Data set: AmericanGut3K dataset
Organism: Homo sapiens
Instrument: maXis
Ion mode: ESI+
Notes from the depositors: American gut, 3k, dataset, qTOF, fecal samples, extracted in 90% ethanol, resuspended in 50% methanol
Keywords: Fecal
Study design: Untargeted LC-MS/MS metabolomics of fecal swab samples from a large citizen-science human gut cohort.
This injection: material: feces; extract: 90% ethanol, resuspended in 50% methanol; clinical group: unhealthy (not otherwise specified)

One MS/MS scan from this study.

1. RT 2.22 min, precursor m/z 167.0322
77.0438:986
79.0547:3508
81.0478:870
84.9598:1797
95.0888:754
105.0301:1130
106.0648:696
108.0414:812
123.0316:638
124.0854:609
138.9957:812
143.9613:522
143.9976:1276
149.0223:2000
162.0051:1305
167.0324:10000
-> Neutral losses: H2O to 149.0223. No confident formula. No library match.
